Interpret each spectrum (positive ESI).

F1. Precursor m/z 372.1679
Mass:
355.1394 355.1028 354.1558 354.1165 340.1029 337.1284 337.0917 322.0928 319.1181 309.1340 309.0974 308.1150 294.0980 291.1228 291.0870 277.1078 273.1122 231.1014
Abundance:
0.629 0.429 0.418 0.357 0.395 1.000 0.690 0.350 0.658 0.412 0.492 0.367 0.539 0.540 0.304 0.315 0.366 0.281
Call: Likely metal adduct ion. Eluted at 2.9 min.

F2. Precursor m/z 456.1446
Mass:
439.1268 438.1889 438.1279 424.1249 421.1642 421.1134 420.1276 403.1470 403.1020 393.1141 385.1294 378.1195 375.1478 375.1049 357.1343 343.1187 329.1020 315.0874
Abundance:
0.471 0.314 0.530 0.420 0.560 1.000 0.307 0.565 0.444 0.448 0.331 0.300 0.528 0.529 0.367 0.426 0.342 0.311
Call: Unassigned. Eluted at 2.8 min.

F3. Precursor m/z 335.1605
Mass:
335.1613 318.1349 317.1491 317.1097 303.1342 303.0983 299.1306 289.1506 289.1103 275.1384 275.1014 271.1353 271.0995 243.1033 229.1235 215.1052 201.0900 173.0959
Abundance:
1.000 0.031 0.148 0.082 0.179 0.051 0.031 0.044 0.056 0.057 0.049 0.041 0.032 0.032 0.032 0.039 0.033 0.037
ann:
[precursor] [C17H20NO5+ (NH3 lost)] [C17H21N2O4+ (H2O lost)] - [C16H19N2O4+ (CH4O lost)] - - - - [C15H19N2O3+ (C2H4O2 lost)] - - - - [C15H17O2+] - - [C12H13O+]
Call: The ion is C17H23N2O5+. This scan alone may not settle the call. Eluted at 3.0 min.

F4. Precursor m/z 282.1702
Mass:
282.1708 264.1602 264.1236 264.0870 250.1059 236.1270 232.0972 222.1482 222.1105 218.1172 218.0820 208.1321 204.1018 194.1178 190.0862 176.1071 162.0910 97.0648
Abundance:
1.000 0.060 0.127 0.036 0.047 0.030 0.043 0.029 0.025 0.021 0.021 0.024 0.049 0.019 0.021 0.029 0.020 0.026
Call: Likely formula C15H23NO4 ([M+H]+, ion C15H24NO4+). Eluted at 2.6 min.

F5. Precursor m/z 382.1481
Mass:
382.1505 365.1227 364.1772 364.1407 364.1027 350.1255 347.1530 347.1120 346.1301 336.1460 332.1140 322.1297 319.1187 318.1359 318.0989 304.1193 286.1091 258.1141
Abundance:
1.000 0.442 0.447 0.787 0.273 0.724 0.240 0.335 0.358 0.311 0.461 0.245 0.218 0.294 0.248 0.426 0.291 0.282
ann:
[precursor] [C18H21O8+ (NH3 lost)] - [C18H22NO7+ (H2O lost)] - - - [C18H19O7+ (H2O + NH3 lost)] [C18H20NO6+ (2 H2O lost)] [C17H22NO6+ (CH2O2 lost)] [C17H18NO6+ (CH6O2 lost)] [C16H20NO6+ (C2H4O2 lost)] [C17H19O6+ (CH5NO2 lost)] - [C16H16NO6+ (C2H8O2 lost)] [C16H18NO5+ (C2H6O3 lost)] - -
Call: Likely formula C18H23NO8 ([M+H]+, ion C18H24NO8+). Eluted at 3.0 min.

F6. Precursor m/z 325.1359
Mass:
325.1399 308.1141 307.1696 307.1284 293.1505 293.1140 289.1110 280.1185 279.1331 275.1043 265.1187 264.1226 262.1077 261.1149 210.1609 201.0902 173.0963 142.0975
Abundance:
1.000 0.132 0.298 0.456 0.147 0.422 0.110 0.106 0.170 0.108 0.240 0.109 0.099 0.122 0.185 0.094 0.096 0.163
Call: Ion formula probably C16H19F2N2O3+. Eluted at 2.8 min.

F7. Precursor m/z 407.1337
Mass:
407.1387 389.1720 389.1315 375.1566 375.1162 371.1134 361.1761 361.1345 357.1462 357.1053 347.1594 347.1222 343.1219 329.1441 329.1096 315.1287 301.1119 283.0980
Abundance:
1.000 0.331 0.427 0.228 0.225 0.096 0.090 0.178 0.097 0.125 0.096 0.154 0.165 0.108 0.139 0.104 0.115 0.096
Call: Precursor loses 2 H2O to 371.1134. Eluted at 2.9 min.

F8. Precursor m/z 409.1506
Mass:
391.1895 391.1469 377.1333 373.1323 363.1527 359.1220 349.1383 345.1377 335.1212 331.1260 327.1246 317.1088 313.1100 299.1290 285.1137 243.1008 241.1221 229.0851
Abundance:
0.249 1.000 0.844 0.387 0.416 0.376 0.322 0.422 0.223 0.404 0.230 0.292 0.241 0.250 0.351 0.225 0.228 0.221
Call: Not annotated. Eluted at 3.0 min.

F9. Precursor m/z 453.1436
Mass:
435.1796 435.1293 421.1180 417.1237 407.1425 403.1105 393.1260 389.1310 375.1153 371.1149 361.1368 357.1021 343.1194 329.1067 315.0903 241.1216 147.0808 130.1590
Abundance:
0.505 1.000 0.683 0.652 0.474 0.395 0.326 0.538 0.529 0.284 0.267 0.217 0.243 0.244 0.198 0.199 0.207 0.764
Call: Precursor loses CH4O to 421.1180, 2 H2O to 417.1237. Low-mass fragments fit 130.1590 C8H20N+. Eluted at 2.6 min.

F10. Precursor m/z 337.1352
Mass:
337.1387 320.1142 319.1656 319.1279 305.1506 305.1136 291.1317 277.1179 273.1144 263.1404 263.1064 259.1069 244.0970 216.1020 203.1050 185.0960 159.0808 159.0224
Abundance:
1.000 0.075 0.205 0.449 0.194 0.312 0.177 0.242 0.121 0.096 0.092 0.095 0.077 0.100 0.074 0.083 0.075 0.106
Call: Unknown. Eluted at 2.9 min.

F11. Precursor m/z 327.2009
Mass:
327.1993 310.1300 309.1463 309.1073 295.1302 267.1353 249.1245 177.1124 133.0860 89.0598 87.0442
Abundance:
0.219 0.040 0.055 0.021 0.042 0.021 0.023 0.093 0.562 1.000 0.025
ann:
[precursor] - - - - - - [C8H17O4+] [C6H13O3+] [C4H9O2+] -
Call: Tentatively heptaethylene glycol, OCCOCCOCCOCCOCCOCCOCCO or a related isomer (C14H30O8, [M+H]+). Eluted at 2.6 min.
Chance of each structure for C14H30O8 [M+H]+: heptaethylene glycol, OCCOCCOCCOCCOCCOCCOCCO: 0.14; something else: 0.86

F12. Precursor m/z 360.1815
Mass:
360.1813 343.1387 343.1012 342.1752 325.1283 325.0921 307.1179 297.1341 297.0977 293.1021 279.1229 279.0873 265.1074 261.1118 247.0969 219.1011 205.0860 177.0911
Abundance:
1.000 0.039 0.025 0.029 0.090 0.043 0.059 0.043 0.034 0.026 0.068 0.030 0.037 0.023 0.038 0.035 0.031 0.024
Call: No annotation. Eluted at 3.0 min.

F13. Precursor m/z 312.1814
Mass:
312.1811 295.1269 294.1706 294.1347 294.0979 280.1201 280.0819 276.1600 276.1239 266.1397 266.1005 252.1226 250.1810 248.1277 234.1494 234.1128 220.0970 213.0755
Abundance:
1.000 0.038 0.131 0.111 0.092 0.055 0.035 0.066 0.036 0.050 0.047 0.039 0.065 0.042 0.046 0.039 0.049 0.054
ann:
[precursor] - [C16H24NO4+ (H2O lost)] - - - - [C16H22NO3+ (2 H2O lost)] - [C14H20NO4+ (C2H6O lost)] - [C13H18NO4+ (C3H8O lost)] [C15H24NO2+ (CH2O3 lost)] [C14H18NO3+ (C2H8O2 lost)] [C14H20NO2+ (C2H6O3 lost)] [C13H16NO3+ (C3H10O2 lost)] - [C10H13O5+ (C6H13N lost)]
Call: Ion formula probably C16H26NO5+. Eluted at 2.6 min.

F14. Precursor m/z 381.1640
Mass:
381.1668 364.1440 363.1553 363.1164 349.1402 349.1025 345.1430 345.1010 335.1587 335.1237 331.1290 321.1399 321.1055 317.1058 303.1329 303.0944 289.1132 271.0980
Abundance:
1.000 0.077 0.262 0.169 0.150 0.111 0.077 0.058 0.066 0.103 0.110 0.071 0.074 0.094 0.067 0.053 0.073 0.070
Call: Precursor loses 2 H2O to 345.1430, CH2O2 to 335.1587. Eluted at 2.6 min.

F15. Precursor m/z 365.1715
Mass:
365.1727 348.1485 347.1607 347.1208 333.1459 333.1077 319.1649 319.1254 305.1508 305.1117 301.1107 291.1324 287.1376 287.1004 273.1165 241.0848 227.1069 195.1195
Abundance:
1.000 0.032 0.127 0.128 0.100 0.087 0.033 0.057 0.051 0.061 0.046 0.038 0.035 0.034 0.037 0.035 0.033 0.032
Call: The ion is C18H25N2O6+. This scan alone may not settle the call. Eluted at 2.9 min.

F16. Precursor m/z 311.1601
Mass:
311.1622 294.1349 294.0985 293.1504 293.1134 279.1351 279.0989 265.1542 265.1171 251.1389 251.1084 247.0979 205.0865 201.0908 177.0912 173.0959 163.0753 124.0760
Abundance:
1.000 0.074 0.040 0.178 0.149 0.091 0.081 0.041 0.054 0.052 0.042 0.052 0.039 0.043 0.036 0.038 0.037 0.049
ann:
[precursor] [C15H20NO5+ (NH3 lost)] - [C15H21N2O4+ (H2O lost)] - [C14H19N2O4+ (CH4O lost)] - [C14H21N2O3+ (CH2O2 lost)] [C13H17N2O4+ (C2H6O lost)] [C13H19N2O3+ (C2H4O2 lost)] - [C14H15O4+ (CH8N2O lost)] [C12H13O3+] [C13H13O2+] [C11H13O2+] [C12H13O+] [C10H11O2+] [C7H10NO+]
Call: Ion formula probably C15H23N2O5+. Eluted at 2.7 min.

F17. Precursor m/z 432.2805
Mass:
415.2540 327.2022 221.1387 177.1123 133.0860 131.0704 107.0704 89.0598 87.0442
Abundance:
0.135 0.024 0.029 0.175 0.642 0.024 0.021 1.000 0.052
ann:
[C18H39O10+ (NH3 lost)] - - [C8H17O4+] [C6H13O3+] - - [C4H9O2+] [C4H7O2+]
Call: [M+NH4]+ of C18H38O10, probably Nonaethylene glycol, OCCOCCOCCOCCOCCOCCOCCOCCOCCO. Eluted at 2.9 min.
Chance of each structure for C18H38O10 [M+NH4]+: Nonaethylene glycol, OCCOCCOCCOCCOCCOCCOCCOCCOCCO: 0.88; something else: 0.12

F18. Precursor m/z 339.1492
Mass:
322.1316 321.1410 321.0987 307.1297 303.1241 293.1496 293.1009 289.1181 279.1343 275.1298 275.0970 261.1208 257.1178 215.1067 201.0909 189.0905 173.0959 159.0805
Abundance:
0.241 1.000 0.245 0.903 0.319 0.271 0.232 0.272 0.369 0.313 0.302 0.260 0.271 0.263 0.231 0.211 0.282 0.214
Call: Reads as calcium adduct ion (CaC11H29N3O4S+). Eluted at 3.1 min.

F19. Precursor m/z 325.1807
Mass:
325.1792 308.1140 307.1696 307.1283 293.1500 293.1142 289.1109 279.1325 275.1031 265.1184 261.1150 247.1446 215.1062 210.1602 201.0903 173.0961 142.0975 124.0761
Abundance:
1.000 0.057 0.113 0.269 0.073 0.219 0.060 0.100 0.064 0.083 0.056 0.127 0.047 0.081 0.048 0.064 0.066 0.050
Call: Ion formula probably C21H25O3+. This spectrum alone may not be enough to confirm it. Eluted at 2.8 min.

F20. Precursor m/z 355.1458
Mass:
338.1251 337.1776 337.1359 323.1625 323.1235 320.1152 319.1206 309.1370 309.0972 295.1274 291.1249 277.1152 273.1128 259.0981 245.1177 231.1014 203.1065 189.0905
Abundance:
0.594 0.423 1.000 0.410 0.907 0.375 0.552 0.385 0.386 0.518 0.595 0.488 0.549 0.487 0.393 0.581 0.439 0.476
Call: Reads as calcium adduct ion (CaC13H31O6S+). Eluted at 2.9 min.

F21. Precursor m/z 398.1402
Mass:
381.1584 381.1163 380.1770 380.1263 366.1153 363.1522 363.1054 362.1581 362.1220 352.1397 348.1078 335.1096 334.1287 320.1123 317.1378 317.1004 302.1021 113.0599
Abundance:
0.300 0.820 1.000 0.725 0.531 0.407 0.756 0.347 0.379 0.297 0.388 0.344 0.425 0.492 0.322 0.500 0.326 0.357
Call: Precursor loses CH4O to 366.1153. Low-mass fragments fit 113.0599 C6H9O2+. Eluted at 2.7 min.

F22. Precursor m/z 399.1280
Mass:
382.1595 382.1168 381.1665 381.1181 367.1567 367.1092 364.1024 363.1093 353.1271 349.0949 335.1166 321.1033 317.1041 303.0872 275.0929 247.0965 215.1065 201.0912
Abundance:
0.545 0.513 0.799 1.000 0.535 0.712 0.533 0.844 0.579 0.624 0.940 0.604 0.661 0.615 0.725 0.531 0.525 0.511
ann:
- - - [C18H21O9+ (H2O lost)] - - - [C18H19O8+ (2 H2O lost)] - - - - - [C16H15O6+ (C2H8O4 lost)] [C15H15O5+] [C14H15O4+] [C14H15O2+] [C13H13O2+]
Call: Ion formula probably C18H23O10+. Eluted at 2.7 min.

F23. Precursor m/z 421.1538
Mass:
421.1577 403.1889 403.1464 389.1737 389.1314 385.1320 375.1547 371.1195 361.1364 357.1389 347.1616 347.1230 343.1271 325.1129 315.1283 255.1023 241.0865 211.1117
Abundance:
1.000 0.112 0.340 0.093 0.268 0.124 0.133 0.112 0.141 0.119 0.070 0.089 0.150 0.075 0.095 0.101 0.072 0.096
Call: Precursor loses 2 H2O to 385.1320, CH2O2 + H2O to 357.1389. Eluted at 3.0 min.

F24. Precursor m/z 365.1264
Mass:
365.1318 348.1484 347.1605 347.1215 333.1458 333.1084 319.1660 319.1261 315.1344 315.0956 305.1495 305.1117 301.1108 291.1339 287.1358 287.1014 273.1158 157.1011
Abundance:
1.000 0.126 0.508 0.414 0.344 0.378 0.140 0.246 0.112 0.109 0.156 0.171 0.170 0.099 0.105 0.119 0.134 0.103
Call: Precursor loses CH2O2 + H2O to 301.1108. Low-mass fragments fit 157.1011 C12H13+. Eluted at 2.8 min.

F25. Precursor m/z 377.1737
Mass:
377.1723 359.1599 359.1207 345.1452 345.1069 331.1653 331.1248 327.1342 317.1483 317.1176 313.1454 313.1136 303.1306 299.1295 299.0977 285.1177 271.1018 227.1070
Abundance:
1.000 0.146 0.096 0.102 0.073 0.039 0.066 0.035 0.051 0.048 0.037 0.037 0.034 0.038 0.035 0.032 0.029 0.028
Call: Unknown. Eluted at 2.9 min.

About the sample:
Source given for the study: environmental samples
Mass spectrometer: Q Exactive
Study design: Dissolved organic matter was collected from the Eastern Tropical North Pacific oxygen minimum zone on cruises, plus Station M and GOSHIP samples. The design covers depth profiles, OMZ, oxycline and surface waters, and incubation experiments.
Sample: material: dissolved organic matter from seawater (PPL extract); method: C18 reverse phase, Q Exactive, positive ESI; setting: Station M; extract: solid phase extraction (PPL), methanol
Data set: Lab ETNP 2017 and 2018
Tags: DOM, marine metabolomes
